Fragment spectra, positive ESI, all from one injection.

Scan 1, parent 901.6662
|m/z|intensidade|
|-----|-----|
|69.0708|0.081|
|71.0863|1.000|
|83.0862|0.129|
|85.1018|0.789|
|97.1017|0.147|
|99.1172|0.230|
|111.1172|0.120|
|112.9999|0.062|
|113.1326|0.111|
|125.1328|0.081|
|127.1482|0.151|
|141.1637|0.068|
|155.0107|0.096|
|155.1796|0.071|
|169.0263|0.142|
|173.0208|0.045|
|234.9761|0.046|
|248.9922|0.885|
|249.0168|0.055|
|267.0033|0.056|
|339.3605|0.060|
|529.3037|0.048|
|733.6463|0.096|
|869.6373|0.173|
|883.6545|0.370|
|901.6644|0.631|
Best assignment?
Fragments with one fitting formula: 99.1172 C7H15+, 85.1018 C6H13+, 71.0863 C5H11+. No formula scored well. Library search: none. Eluted at 24.1 min.

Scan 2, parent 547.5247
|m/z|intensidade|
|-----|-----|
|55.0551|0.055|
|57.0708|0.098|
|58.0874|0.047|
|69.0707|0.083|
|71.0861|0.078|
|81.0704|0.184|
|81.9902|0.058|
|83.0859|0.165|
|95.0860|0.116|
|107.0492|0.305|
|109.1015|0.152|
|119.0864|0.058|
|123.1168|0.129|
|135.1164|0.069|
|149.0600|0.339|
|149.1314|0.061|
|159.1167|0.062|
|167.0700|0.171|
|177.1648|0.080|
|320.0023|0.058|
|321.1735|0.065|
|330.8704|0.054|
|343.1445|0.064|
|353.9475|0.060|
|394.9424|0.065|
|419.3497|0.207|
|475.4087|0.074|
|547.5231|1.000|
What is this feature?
Ion formula probably C40H67+. Another ion of the same compound would help confirm this. Eluted at 24.1 min.

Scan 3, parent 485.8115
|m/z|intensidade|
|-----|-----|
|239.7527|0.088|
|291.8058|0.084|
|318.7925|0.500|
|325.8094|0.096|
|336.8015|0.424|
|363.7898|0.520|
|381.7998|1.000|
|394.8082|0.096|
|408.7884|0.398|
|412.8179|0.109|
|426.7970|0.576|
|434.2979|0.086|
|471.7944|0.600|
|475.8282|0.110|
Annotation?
Likely inorganic or metal-containing ion. (p = 0.80). Eluted at 24.1 min.

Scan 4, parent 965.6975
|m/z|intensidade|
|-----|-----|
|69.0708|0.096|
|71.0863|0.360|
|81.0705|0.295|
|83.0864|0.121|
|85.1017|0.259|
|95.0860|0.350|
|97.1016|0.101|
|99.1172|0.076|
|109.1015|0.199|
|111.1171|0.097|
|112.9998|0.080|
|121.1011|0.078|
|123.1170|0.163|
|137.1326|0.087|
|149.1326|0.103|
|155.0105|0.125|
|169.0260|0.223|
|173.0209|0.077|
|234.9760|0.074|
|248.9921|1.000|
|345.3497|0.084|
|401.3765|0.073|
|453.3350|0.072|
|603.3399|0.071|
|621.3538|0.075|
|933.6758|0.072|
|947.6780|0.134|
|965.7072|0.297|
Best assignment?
Fragments with one fitting formula: 95.0860 C7H11+, 81.0705 C6H9+, 71.0863 C5H11+. No formula scored well. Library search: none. Eluted at 24.2 min.

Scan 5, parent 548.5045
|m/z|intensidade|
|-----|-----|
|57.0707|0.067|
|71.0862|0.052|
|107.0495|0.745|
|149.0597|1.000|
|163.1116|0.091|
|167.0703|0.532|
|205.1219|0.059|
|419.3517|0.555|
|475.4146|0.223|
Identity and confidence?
Fragment formulas: 167.0703 C9H11O3+, 163.1116 C11H15O+, 149.0597 C9H9O2+, 107.0495 C7H7O+. [M+NH4]+ of C35H62O3; probably Irganox 1076, CCCCCCCCCCCCCCCCCCOC(=O)CCc1cc(C(C)(C)C)c(O)c(C(C)(C)C)c1 or a near isomer. Likely class: Fatty Acyls. (p = 0.73). Eluted at 24.2 min.
Ranked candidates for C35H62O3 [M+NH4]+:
  0.73 Irganox 1076, CCCCCCCCCCCCCCCCCCOC(=O)CCc1cc(C(C)(C)C)c(O)c(C(C)(C)C)c1
  0.05 octadecyl 3-(2,3-ditert-butyl-4-hydroxyphenyl)propanoate, CCCCCCCCCCCCCCCCCCOC(=O)CCc1ccc(O)c(C(C)(C)C)c1C(C)(C)C
  0.22 not listed

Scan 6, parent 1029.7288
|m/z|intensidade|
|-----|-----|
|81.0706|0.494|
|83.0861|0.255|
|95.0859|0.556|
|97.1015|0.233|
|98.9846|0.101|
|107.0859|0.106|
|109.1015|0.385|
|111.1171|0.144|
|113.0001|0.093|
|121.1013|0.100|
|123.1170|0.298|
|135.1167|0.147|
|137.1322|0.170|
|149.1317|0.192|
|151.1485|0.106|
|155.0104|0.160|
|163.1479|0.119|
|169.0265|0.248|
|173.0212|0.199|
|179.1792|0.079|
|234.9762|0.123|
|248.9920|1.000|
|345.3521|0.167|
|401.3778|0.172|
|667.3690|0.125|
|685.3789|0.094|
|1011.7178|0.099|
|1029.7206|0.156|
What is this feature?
Fragments with one fitting formula: 109.1015 C8H13+, 95.0859 C7H11+, 81.0706 C6H9+. No formula scored well. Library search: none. Eluted at 24.2 min.

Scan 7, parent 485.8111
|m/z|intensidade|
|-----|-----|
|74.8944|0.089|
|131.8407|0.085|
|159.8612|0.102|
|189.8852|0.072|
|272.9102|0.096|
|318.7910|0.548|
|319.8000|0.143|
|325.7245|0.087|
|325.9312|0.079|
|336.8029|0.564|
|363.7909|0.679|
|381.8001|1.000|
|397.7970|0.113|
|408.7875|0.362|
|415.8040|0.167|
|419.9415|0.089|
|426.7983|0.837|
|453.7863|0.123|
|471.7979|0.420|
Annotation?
Likely inorganic or metal-containing ion. (p = 0.80). Eluted at 24.2 min.

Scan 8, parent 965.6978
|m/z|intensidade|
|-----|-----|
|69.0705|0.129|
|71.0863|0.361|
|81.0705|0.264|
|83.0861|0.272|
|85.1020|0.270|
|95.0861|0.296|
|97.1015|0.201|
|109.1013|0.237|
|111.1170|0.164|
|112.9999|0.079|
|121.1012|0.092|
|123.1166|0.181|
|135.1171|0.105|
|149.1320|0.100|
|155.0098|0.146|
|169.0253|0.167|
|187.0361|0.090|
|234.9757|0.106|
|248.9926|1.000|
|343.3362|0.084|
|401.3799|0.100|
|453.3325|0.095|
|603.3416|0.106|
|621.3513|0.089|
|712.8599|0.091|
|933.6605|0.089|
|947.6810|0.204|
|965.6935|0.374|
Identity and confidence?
Fragments with one fitting formula: 95.0861 C7H11+, 83.0861 C6H11+, 71.0863 C5H11+. No formula scored well. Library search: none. Eluted at 24.3 min.

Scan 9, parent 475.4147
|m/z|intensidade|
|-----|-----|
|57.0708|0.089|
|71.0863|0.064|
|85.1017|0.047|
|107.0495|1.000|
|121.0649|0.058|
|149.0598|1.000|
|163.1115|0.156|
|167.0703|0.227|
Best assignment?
Fragments: 167.0703 C9H11O3+, 149.0598 C9H9O2+, 107.0495 C7H7O+, 57.0708 C4H9+. [M+H]+ of C31H54O3; probably octadecyl 3-(3-tert-butyl-4-hydroxyphenyl)propanoate, CCCCCCCCCCCCCCCCCCOC(=O)CCc1ccc(O)c(C(C)(C)C)c1 or a near isomer. (p = 0.71). Eluted at 24.3 min.
Ranked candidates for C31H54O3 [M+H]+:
  0.71 octadecyl 3-(3-tert-butyl-4-hydroxyphenyl)propanoate, CCCCCCCCCCCCCCCCCCOC(=O)CCc1ccc(O)c(C(C)(C)C)c1
  0.04 tetradecyl 3-(3,5-ditert-butyl-4-hydroxyphenyl)propanoate, CCCCCCCCCCCCCCOC(=O)CCc1cc(C(C)(C)C)c(O)c(C(C)(C)C)c1
  0.25 not listed

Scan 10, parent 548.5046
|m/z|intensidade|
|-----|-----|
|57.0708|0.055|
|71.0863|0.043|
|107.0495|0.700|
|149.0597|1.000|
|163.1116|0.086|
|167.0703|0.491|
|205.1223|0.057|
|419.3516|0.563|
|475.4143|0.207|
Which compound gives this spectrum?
Fragments: 167.0703 C9H11O3+, 163.1116 C11H15O+, 149.0597 C9H9O2+, 107.0495 C7H7O+. [M+NH4]+ of C35H62O3; probably Irganox 1076, CCCCCCCCCCCCCCCCCCOC(=O)CCc1cc(C(C)(C)C)c(O)c(C(C)(C)C)c1 or a near isomer. (p = 0.73). Eluted at 24.3 min.
Ranked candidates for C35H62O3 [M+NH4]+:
  0.73 Irganox 1076, CCCCCCCCCCCCCCCCCCOC(=O)CCc1cc(C(C)(C)C)c(O)c(C(C)(C)C)c1
  0.05 octadecyl 3-(2,3-ditert-butyl-4-hydroxyphenyl)propanoate, CCCCCCCCCCCCCCCCCCOC(=O)CCc1ccc(O)c(C(C)(C)C)c1C(C)(C)C
  0.22 not listed

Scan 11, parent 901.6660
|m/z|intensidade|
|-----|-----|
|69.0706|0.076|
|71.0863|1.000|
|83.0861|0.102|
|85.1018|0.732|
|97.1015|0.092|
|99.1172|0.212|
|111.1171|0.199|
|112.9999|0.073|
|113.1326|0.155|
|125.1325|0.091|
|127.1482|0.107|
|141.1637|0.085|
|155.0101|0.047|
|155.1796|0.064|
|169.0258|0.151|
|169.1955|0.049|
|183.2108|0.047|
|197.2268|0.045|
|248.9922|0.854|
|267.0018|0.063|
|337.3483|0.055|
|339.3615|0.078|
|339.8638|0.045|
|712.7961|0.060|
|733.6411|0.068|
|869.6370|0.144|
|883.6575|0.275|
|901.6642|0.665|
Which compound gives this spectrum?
Neutral losses: H2O to 883.6575. Fragments with one fitting formula: 99.1172 C7H15+, 85.1018 C6H13+, 71.0863 C5H11+. No formula scored well. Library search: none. Eluted at 24.3 min.

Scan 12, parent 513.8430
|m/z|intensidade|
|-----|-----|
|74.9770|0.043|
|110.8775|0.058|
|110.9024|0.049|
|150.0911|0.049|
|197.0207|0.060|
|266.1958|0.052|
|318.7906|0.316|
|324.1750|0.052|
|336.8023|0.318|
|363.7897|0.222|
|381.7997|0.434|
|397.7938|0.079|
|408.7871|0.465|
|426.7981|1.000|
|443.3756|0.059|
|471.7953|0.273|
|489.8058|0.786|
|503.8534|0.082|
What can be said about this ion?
Likely inorganic or metal-containing ion. (p = 0.80). Eluted at 24.3 min.

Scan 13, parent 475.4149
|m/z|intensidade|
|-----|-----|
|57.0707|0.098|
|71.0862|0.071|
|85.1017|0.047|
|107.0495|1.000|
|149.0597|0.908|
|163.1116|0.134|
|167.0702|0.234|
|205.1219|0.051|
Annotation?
Fragment formulas: 149.0597 C9H9O2+, 107.0495 C7H7O+. [M+H]+ of C31H54O3; probably octadecyl 3-(3-tert-butyl-4-hydroxyphenyl)propanoate, CCCCCCCCCCCCCCCCCCOC(=O)CCc1ccc(O)c(C(C)(C)C)c1 or a near isomer. (p = 0.71). Eluted at 24.4 min.
Ranked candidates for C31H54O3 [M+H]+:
  0.71 octadecyl 3-(3-tert-butyl-4-hydroxyphenyl)propanoate, CCCCCCCCCCCCCCCCCCOC(=O)CCc1ccc(O)c(C(C)(C)C)c1
  0.04 tetradecyl 3-(3,5-ditert-butyl-4-hydroxyphenyl)propanoate, CCCCCCCCCCCCCCOC(=O)CCc1cc(C(C)(C)C)c(O)c(C(C)(C)C)c1
  0.25 not listed

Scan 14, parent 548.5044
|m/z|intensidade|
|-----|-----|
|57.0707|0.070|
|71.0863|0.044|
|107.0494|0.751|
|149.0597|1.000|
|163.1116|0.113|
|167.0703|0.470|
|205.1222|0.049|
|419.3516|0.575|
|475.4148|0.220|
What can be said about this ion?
Fragments: 149.0597 C9H9O2+, 107.0494 C7H7O+. [M+NH4]+ of C35H62O3; probably Irganox 1076, CCCCCCCCCCCCCCCCCCOC(=O)CCc1cc(C(C)(C)C)c(O)c(C(C)(C)C)c1 or a near isomer. Likely class: Fatty Acyls. (p = 0.73). Eluted at 24.4 min.
Ranked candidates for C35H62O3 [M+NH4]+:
  0.73 Irganox 1076, CCCCCCCCCCCCCCCCCCOC(=O)CCc1cc(C(C)(C)C)c(O)c(C(C)(C)C)c1
  0.05 octadecyl 3-(2,3-ditert-butyl-4-hydroxyphenyl)propanoate, CCCCCCCCCCCCCCCCCCOC(=O)CCc1ccc(O)c(C(C)(C)C)c1C(C)(C)C
  0.22 not listed

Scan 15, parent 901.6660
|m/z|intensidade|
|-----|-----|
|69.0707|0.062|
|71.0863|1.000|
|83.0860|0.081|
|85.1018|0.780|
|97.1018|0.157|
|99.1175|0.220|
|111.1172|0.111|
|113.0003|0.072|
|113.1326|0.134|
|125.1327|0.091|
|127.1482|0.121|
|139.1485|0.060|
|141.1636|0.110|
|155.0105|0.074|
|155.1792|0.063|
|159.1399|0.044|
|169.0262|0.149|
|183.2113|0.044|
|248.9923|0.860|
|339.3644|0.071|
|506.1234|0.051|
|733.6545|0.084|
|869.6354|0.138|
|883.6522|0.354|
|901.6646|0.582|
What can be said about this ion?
Fragments with one fitting formula: 99.1175 C7H15+, 85.1018 C6H13+, 71.0863 C5H11+. No formula scored well. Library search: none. Eluted at 24.4 min.

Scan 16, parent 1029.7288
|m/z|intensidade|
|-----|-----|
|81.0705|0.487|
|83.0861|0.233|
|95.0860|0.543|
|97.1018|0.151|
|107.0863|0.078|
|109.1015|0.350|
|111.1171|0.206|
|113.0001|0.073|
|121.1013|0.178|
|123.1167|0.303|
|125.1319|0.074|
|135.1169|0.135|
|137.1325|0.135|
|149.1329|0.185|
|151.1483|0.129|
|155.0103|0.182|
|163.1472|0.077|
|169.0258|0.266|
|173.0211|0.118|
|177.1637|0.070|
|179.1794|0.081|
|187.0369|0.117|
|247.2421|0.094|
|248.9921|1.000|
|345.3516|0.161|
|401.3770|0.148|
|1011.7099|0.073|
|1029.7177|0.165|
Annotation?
Fragments with one fitting formula: 109.1015 C8H13+, 95.0860 C7H11+, 81.0705 C6H9+. No formula scored well. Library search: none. Eluted at 24.4 min.

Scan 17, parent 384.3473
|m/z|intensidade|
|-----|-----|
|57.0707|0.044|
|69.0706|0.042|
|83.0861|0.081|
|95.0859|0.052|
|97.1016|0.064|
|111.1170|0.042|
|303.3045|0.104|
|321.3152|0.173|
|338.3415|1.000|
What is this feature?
Ion formula C23H46NO3+; adduct and structure open. Eluted at 24.4 min.

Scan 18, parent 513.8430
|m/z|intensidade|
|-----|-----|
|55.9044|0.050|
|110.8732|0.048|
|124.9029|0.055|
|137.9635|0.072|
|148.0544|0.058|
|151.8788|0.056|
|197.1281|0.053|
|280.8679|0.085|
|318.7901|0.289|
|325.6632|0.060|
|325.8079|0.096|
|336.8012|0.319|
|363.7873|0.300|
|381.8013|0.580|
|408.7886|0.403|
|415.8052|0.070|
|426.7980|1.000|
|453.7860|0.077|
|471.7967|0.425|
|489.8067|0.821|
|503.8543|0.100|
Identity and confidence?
Likely inorganic or metal-containing ion. (p = 0.80). Eluted at 24.5 min.

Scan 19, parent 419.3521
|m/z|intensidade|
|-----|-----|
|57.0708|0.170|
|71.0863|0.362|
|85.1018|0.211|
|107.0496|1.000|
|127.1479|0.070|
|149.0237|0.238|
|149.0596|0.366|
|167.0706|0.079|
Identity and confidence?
Fragments: 149.0596 C9H9O2+, 107.0496 C7H7O+, 71.0863 C5H11+. C27H47O3+; most likely C27H46O3 as [M+H]+. No structure assigned. Likely class: Fatty Acyls. (p = 0.99). Eluted at 24.5 min.
Ranked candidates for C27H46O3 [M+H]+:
  0.29 octadecyl 3-(4-hydroxyphenyl)propanoate, CCCCCCCCCCCCCCCCCCOC(=O)CCc1ccc(O)cc1
  0.71 not listed

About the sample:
Source: Natronolimnobius innermongolicus
Instrument: Q Exactive
Sample metadata: material: archaeal cells, intact polar lipids; strain: JCM 12255
Data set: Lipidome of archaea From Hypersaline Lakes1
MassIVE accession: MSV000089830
